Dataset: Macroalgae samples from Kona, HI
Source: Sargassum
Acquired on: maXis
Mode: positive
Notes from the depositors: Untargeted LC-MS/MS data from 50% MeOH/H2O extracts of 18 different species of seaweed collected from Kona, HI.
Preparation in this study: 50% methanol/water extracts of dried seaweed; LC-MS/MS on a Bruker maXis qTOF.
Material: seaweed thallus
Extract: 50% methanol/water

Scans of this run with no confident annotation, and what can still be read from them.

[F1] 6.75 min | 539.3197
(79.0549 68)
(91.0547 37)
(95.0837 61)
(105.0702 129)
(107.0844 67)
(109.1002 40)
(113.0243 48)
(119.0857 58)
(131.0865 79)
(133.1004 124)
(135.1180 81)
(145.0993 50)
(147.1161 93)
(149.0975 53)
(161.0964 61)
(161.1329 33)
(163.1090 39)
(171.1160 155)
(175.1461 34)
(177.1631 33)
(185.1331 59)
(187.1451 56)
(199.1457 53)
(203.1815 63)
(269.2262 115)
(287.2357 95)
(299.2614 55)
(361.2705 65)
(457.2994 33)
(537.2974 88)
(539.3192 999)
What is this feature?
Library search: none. Formula: undetermined. By mass alone: 171.1160 C13H15+, 161.1329 C12H17+, 147.1161 C11H15+, 133.1004 C10H13+, 119.0857 C9H11+, 105.0702 C8H9+, 91.0547 C7H7+, 79.0549 C6H7+.

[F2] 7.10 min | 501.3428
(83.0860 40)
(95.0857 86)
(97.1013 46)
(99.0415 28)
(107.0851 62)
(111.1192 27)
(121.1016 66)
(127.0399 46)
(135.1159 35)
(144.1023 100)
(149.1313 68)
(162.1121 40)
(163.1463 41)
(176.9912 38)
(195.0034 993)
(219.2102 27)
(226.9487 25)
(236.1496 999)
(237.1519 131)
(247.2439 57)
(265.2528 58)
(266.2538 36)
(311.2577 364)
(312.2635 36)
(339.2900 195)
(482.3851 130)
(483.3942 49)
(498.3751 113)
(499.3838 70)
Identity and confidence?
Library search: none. Formula: undetermined. Neutral losses: C6H10O5 to 339.2900. By mass alone: 144.1023 C7H14NO2+, 121.1016 C9H13+, 107.0851 C8H11+, 95.0857 C7H11+.

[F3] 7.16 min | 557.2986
(81.0701 27)
(83.0859 38)
(85.1016 59) [C6H13+]
(95.0855 110) [C7H11+]
(97.1016 24)
(109.1016 103) [C8H13+]
(123.1167 51) [C9H15+]
(127.0380 21)
(137.1319 41) [C10H17+]
(165.1638 23)
(190.9996 34)
(221.2258 37)
(239.2370 389) [C16H31O+]
(240.2399 77)
(257.2476 112) [C16H33O2+]
(258.2539 22)
(275.2586 29)
(313.2739 999) [C19H37O3+]
(314.2774 206)
(315.2791 28)
(331.2837 32)
What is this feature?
Tentatively the lipid SQMG 16:0 (C25H48O11S, [M+H]+).
